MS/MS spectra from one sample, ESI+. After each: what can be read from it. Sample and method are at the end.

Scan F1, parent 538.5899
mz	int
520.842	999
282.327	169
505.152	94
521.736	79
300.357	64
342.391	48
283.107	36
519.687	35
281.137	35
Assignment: Composition C36H76NO+; not identified further. This scan alone may not settle the call. Elutes at 3999 s.

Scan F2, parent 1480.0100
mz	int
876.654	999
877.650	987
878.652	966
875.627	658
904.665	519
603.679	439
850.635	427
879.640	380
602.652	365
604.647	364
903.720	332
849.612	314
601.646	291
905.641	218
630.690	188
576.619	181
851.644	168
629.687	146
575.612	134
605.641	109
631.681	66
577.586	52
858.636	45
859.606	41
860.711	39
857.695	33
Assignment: Tentative composition C81H148NaO17P2+. What was isolated is the M+2 isotope of that ion. Elutes at 4043 s.

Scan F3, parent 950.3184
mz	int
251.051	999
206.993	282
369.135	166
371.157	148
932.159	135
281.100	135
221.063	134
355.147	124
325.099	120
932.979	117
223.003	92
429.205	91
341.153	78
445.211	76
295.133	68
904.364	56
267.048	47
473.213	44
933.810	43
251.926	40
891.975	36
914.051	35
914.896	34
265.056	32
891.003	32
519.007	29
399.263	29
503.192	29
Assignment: Reads as siloxane background ion. This scan alone may not settle the call. Elutes at 4002 s.

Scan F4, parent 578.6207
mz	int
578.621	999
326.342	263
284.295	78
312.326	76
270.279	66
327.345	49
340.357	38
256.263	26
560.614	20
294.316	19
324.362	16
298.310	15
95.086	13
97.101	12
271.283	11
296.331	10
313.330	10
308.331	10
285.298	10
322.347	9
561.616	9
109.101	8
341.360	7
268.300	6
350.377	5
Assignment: Tentatively N-octadecylhenicosanamide, CCCCCCCCCCCCCCCCCCCCC(=O)NCCCCCCCCCCCCCCCCCC or a related isomer (C39H79NO, [M+H]+). Class: Fatty Acyls. Elutes at 4079 s.
Peaks: 578.621 = C39H80NO+ (precursor); 560.614 = C39H78N+; 340.357 = C22H46NO+; 326.342 = C21H44NO+; 324.362 = C22H46N+; 312.326 = C20H42NO+; 298.310 = C19H40NO+; 294.316 = C20H40N+; 284.295 = C18H38NO+; 270.279 = C17H36NO+; 256.263 = C16H34NO+; 97.101 = C7H13+; 95.086 = C7H11+
Structure candidates for C39H79NO [M+H]+, most likely first: N-octadecylhenicosanamide, CCCCCCCCCCCCCCCCCCCCC(=O)NCCCCCCCCCCCCCCCCCC, p=0.24; CCCCCCCCCCCCCCCCCCCCCC(=O)NCCCCCCCCCCCCCCCCC (in silico), p=0.03; CCCCCCCCCCCCCCCCCCCCCCNC(=O)CCCCCCCCCCCCCCCC (in silico), p=0.03; none of these, p=0.70

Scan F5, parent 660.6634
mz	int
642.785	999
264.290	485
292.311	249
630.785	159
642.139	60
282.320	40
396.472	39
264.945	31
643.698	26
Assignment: Composition C44H86NO2+; not identified further. This scan alone may not settle the call. Some main peaks are unassigned, so the spectrum may be mixed. Elutes at 4053 s.

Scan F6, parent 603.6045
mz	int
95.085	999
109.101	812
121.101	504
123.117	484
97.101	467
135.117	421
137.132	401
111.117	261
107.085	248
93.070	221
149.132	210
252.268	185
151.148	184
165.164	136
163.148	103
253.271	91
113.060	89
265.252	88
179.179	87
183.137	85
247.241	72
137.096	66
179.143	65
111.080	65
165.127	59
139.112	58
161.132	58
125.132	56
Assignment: Candidate ion formulas, none certain: C41H79O2+ (93% of fragment height). If C41H79O2+: fragments: 265.252 C18H33O+, 247.241 C18H31+, 183.137 C11H19O2+, 179.179 C13H23+, 179.143 C12H19O+, 165.164 C12H21+, 165.127 C11H17O+, 163.148 C12H19+, 161.132 C12H17+, 151.148 C11H19+, 149.132 C11H17+, 139.112 C9H15O+, 137.132 C10H17+, 137.096 C9H13O+, 135.117 C10H15+, 125.132 C9H17+, 123.117 C9H15+, 121.101 C9H13+, 113.060 C6H9O2+, 111.117 C8H15+, 111.080 C7H11O+, 109.101 C8H13+, 107.085 C8H11+, 97.101 C7H13+, 95.085 C7H11+, 93.070 C7H9+. Elutes at 3977 s.

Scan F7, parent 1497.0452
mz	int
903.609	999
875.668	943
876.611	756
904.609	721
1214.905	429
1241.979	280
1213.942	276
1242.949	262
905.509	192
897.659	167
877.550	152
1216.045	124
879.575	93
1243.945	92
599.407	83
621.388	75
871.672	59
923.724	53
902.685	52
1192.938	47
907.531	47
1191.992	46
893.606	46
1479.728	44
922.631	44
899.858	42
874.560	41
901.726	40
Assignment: Tentative composition C83H152NO17P2+. Some main peaks are unassigned, so the spectrum may be mixed. Elutes at 4021 s.

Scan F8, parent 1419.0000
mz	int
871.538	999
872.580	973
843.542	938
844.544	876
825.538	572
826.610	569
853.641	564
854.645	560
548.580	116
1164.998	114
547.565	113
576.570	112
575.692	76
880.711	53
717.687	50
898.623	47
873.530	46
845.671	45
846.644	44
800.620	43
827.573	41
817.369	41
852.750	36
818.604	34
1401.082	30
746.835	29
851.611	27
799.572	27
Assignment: Tentative composition C77H146NO17P2+. Some main peaks are unassigned, so the spectrum may be mixed. Elutes at 3931 s.

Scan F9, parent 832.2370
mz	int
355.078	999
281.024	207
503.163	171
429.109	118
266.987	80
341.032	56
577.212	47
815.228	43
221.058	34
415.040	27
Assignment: Reads as siloxane background ion. This scan alone may not settle the call. Elutes at 3936 s.

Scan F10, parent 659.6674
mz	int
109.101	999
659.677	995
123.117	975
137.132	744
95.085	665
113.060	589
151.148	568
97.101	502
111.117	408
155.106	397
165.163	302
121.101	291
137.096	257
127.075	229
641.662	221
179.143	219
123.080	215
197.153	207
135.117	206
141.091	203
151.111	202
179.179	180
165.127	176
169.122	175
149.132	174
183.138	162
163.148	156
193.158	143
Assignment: Candidate ion formulas, none certain: C45H87O2+ (96% of fragment height). If C45H87O2+: fragment formulas: 197.153 C12H21O2+, 193.158 C13H21O+, 183.138 C11H19O2+, 179.179 C13H23+, 179.143 C12H19O+, 169.122 C10H17O2+, 165.163 C12H21+, 165.127 C11H17O+, 163.148 C12H19+, 155.106 C9H15O2+, 151.148 C11H19+, 151.111 C10H15O+, 149.132 C11H17+, 141.091 C8H13O2+, 137.132 C10H17+, 137.096 C9H13O+, 135.117 C10H15+, 127.075 C7H11O2+, 123.117 C9H15+, 123.080 C8H11O+, 121.101 C9H13+, 113.060 C6H9O2+, 111.117 C8H15+, 109.101 C8H13+, 97.101 C7H13+, 95.085 C7H11+. Elutes at 4097 s.

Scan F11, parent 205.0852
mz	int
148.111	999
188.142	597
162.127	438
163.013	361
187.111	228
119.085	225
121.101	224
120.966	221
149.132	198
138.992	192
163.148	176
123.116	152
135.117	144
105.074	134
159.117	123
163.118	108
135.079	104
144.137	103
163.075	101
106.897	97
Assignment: Composition C12H13O3+; not identified further. This scan alone may not settle the call. Elutes at 4090 s.

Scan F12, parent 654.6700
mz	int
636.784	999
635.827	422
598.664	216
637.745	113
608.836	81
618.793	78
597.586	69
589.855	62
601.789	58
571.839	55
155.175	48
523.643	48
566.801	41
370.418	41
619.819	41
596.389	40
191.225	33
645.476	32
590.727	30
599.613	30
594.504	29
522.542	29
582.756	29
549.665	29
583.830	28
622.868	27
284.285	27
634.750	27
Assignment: Reads as inorganic or metal-containing ion. Elutes at 4028 s.

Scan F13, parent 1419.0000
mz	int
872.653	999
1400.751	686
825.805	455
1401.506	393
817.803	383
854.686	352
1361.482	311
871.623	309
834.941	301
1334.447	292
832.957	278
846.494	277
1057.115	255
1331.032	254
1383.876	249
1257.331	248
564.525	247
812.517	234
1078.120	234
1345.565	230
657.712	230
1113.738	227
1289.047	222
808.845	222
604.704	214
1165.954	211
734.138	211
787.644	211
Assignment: Tentative composition C77H146NO17P2+. Some main peaks are unassigned, so the spectrum may be mixed. Elutes at 4056 s.

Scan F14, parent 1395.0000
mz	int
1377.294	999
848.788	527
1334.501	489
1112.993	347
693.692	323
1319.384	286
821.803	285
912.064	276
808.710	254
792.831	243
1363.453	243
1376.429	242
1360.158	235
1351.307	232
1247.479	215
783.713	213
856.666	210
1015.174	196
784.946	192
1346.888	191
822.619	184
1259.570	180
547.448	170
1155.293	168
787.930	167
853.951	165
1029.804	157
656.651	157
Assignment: Tentative composition C75H146NO17P2+. Some main peaks are unassigned, so the spectrum may be mixed. Elutes at 4027 s.

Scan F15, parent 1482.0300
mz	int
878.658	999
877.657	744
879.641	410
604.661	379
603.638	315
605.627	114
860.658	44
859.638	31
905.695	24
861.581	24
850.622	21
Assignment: Tentative composition C81H150NaO17P2+. What was isolated is the M+2 isotope of that ion. Elutes at 4081 s.

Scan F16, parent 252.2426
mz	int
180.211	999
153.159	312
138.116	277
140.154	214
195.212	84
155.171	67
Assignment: Composition C15H30N3+; not identified further. This scan alone may not settle the call. Some main peaks are unassigned, so the spectrum may be mixed. Elutes at 4001 s.

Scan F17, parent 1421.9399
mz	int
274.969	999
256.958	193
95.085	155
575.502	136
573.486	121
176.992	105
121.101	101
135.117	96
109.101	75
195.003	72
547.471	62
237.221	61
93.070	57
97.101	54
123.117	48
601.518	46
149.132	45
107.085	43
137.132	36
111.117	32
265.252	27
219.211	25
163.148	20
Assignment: Small ions: 135.117 C10H15+, 121.101 C9H13+, 109.101 C8H13+, 97.101 C7H13+, 95.085 C7H11+, 93.070 C7H9+. Elutes at 3933 s.

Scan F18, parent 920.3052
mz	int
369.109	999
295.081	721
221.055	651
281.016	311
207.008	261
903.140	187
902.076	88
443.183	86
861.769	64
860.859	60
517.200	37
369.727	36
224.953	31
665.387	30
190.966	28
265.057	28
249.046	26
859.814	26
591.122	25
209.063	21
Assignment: Reads as siloxane background ion. This scan alone may not settle the call. Elutes at 4070 s.

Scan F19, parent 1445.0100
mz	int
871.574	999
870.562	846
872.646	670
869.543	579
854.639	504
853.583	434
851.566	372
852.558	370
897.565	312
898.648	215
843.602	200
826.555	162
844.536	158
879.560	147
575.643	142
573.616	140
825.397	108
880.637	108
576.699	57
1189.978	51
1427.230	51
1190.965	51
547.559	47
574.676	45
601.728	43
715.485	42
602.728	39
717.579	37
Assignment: Tentative composition C79H146NO17P2+. What was isolated is the M+2 isotope of that ion. Elutes at 3953 s.

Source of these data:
Organism or sample type: Homo sapiens
MS platform: LTQ Orbitrap Velos
Method: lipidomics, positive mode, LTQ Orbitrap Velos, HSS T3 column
Treatment: mock infection
Extract: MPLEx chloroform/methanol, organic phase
Material: primary human airway epithelial cells
Time: 48 h
Dataset: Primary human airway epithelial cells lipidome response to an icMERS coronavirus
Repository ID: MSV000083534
